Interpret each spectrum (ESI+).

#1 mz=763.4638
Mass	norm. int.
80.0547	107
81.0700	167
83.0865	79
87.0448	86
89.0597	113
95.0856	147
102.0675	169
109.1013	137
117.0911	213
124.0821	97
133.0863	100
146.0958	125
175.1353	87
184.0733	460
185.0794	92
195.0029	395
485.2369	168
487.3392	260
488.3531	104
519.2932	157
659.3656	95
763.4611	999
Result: Low-mass fragments fit 146.0958 C10H12N+, 133.0863 C6H13O3+, 109.1013 C8H13+, 95.0856 C7H11+, 89.0597 C4H9O2+, 87.0448 C4H7O2+, 83.0865 C6H11+, 81.0700 C6H9+. Commonly read as 133.0863 (polyethylene glycol unit), 89.0597 (polyethylene glycol unit), though other structures fit. Formula: undetermined. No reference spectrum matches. It comes off at 335 s.

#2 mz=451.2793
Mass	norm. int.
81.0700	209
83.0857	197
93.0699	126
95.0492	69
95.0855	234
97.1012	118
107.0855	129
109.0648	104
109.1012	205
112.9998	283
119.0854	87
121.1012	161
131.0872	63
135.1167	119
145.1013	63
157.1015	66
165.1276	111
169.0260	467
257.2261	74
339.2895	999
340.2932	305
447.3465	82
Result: Tentatively CCCCCCCCC=CCCCCCCCC(=O)OCC(O)COP(=O)(O)OC or a related isomer (C22H43O7P, [M+H]+). Likely class: Glycerophospholipids. It comes off at 336 s.
Chance of each structure for C22H43O7P [M+H]+: CCCCCCCCC=CCCCCCCCC(=O)OCC(O)COP(=O)(O)OC 0.60; CCCCCCCCC=CCCCCCCCC(=O)OC(CO)COP(=O)(O)OC 0.08; not listed 0.32

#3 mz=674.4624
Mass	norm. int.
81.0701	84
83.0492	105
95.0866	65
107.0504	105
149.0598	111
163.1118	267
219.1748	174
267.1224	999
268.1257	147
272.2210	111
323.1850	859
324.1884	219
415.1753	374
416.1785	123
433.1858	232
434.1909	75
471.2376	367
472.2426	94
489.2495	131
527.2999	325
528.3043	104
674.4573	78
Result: [M+NH4]+ of C39H60O8, probably CC(C)(C)c1cc(CCC(=O)OCC(CO)(CO)COC(=O)CCc2cc(C(C)(C)C)c(O)c(C(C)(C)C)c2)cc(C(C)(C)C)c1O. Likely class: Benzene and substituted derivatives. It comes off at 337 s.
Chance of each structure for C39H60O8 [M+NH4]+: CC(C)(C)c1cc(CCC(=O)OCC(CO)(CO)COC(=O)CCc2cc(C(C)(C)C)c(O)c(C(C)(C)C)c2)cc(C(C)(C)C)c1O 0.74; not listed 0.26

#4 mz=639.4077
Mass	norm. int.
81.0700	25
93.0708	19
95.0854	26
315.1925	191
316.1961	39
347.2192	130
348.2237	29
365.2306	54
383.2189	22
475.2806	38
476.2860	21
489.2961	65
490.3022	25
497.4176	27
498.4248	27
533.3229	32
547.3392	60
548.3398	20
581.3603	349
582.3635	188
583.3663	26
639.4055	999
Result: Low-mass fragments fit 95.0854 C7H11+, 93.0708 C7H9+, 81.0700 C6H9+. Formula: undetermined. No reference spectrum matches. It comes off at 338 s.

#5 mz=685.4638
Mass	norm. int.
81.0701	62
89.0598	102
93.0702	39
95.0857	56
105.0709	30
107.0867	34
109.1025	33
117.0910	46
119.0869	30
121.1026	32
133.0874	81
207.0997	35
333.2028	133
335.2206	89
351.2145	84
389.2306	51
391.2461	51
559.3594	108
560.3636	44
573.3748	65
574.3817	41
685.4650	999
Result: Tentative composition C39H66NaO8+. It comes off at 338 s.

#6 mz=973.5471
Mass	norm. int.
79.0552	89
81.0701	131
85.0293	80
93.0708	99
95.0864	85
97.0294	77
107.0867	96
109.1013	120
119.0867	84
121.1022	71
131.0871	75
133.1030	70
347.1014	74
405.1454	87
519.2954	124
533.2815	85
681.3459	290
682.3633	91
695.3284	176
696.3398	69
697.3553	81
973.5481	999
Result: Fragments: 695.3284 C35H51O14+, 682.3633 C31H56NO15+, 519.2954 C29H43O8+, 109.1013 C8H13+, 93.0708 C7H9+, 81.0701 C6H9+. Tentative composition C48H81N2O18+. It comes off at 339 s.

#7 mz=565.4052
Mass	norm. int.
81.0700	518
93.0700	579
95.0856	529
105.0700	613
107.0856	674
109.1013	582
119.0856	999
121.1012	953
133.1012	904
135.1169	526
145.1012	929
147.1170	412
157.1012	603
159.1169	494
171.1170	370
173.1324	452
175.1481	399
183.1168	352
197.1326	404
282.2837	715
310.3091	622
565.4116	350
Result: Fragment formulas: 145.1012 C11H13+, 133.1012 C10H13+, 119.0856 C9H11+. Tentatively CC(C#CC1=C(C)CC(O)CC1(C)C)=CC=CC(C)=CC=CC=C(C)C=CC=C(C)C#CC1C(C)=CC(O)CC1(C)C or a related isomer (C40H52O2, [M+H]+). Likely class: Prenol lipids. It comes off at 340 s.
Chance of each structure: violaxanthin, CC(C=CC=C(C)C=CC12OC1(C)CC(O)CC2(C)C)=CC=CC=C(C)C=CC=C(C)C=CC12OC1(C)CC(O)CC2(C)C as [M+H-2H2O]+ 0.05; CC(C#CC1=C(C)CC(O)CC1(C)C)=CC=CC(C)=CC=CC=C(C)C=CC=C(C)C#CC1C(C)=CC(O)CC1(C)C as [M+H]+ 0.05; not listed 0.90

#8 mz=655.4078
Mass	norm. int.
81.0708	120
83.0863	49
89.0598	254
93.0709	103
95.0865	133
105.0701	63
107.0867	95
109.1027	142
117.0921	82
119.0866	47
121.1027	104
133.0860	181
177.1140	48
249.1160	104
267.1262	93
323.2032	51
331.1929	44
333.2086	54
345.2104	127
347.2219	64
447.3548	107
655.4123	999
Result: Low-mass fragments fit 105.0701 C8H9+, 95.0865 C7H11+, 93.0709 C7H9+, 89.0598 C4H9O2+, 83.0863 C6H11+, 81.0708 C6H9+. Commonly read as 89.0598 (polyethylene glycol unit), though other structures fit. Formula: undetermined. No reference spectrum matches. It comes off at 340 s.

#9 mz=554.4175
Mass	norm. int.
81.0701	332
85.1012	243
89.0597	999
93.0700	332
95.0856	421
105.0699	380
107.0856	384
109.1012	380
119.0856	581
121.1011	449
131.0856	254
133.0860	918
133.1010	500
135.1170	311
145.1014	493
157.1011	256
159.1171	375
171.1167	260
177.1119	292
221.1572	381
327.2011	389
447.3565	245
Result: Tentative composition C35H56NO4+. This scan alone may not settle the call. It comes off at 340 s.

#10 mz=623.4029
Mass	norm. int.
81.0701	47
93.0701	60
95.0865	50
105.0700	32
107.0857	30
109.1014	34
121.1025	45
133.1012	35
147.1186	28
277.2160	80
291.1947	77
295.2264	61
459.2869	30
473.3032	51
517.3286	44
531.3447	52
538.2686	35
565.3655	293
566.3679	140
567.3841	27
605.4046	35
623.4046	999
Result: Low-mass fragments fit 133.1012 C10H13+, 109.1014 C8H13+, 107.0857 C8H11+, 105.0700 C8H9+, 95.0865 C7H11+, 93.0701 C7H9+, 81.0701 C6H9+. Formula: undetermined. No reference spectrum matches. It comes off at 341 s.

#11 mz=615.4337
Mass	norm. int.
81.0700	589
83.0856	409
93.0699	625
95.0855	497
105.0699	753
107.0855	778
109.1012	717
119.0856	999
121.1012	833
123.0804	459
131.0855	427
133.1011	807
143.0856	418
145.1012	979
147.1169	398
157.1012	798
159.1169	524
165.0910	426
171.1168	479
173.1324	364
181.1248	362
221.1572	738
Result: Low-mass fragments fit 157.1012 C12H13+, 145.1012 C11H13+, 133.1011 C10H13+, 119.0856 C9H11+, 109.1012 C8H13+, 107.0855 C8H11+, 105.0699 C8H9+, 93.0699 C7H9+. Formula: undetermined. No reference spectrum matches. It comes off at 341 s.

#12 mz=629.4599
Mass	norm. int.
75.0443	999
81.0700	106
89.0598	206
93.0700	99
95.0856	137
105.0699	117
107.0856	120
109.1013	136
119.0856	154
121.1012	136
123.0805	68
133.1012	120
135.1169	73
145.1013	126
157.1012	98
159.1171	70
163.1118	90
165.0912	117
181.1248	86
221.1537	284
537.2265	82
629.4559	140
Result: Low-mass fragments fit 145.1013 C11H13+, 133.1012 C10H13+, 119.0856 C9H11+, 109.1013 C8H13+, 107.0856 C8H11+, 95.0856 C7H11+, 89.0598 C4H9O2+, 75.0443 C3H7O2+. Commonly read as 89.0598 (polyethylene glycol unit), though other structures fit. Ranked ion formulas (unconfirmed): C35H65O9+ 0.31. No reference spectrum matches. It comes off at 342 s.

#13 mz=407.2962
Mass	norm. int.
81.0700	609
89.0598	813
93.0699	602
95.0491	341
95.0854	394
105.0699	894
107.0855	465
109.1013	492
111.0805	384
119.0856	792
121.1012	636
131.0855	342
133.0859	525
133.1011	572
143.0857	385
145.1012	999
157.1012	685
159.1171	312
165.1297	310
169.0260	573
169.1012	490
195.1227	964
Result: Tentative composition C28H39O2+. This scan alone may not settle the call. It comes off at 342 s.

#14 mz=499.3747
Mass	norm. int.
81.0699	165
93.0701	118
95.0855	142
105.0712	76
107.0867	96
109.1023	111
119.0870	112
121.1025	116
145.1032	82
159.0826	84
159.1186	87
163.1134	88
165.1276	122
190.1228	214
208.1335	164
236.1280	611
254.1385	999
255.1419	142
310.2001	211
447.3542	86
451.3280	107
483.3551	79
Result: Tentative composition C27H51N2O6+. This ion alone may not settle the call. It comes off at 342 s.

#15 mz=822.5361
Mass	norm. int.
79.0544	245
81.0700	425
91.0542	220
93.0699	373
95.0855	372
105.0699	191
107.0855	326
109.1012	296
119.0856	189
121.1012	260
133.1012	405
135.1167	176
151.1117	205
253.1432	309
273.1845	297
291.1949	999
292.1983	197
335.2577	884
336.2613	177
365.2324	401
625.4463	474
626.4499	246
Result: Fragment formulas: 625.4463 C39H61O6+, 335.2577 C21H35O3+, 291.1949 C18H27O3+. Tentative composition C45H76NO12+. It comes off at 342 s.

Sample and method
Sample origin: Zea mays
Mass spectrometer: Q-Exactive
Preparation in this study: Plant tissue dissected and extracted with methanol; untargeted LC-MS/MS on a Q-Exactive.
Extract: methanol
Treatment: untreated control
Material: corn plant tissue
Title: Corn-Bacillus Interaction V
Keywords: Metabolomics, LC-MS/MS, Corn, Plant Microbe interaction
